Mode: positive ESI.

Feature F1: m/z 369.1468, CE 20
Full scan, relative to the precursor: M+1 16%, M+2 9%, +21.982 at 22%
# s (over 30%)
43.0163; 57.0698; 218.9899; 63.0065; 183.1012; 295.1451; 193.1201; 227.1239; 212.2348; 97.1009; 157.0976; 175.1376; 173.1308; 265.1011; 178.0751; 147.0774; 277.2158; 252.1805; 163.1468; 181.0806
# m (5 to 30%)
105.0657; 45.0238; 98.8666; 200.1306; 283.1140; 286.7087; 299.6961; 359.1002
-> Mass differences fit C2H2O3 to 295.1451. Fragments with one fitting formula: 97.1009 C7H13+, 57.0698 C4H9+, 43.0163 C2H3O+. Formula: undetermined. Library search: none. RT 10.5 min.

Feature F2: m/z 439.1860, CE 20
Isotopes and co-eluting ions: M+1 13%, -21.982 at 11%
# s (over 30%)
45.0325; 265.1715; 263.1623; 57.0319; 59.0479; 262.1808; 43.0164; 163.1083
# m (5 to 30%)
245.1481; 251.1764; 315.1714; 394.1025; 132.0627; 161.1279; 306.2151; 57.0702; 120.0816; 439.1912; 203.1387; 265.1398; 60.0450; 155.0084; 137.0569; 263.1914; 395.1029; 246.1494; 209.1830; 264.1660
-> Fragments with one fitting formula: 60.0450 C2H6NO+, 59.0479 C3H7O+, 57.0702 C4H9+, 57.0319 C3H5O+, 45.0325 C2H5O+, 43.0164 C2H3O+. Formula: undetermined. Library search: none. RT 10.5 min.

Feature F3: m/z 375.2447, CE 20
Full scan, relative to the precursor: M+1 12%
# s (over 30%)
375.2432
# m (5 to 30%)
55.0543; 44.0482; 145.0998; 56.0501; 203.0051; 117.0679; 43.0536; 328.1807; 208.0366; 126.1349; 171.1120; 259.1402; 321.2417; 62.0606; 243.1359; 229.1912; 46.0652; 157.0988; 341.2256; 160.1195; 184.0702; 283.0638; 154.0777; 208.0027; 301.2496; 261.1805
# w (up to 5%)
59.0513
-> Fragments with one fitting formula: 62.0606 C2H8NO+, 56.0501 C3H6N+, 55.0543 C4H7+, 46.0652 C2H8N+, 44.0482 C2H6N+, 43.0536 C3H7+. Formula: undetermined. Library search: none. RT 10.5 min.

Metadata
Species: Homo sapiens
Acquired on: Bruker TIMS tof MS
Study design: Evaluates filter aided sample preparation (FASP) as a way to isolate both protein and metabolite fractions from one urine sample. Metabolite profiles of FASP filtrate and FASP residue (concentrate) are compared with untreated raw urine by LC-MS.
Extract: FASP filtrate
Material: urine
Sample metadata: factor: Metabolite peak Area; chromatography: Reversed phase; Bruker Intensity Solo 1.8 C18-2 (2.1 × 100 mm 1.8 μm 90 Å); sample source: Urine
Project: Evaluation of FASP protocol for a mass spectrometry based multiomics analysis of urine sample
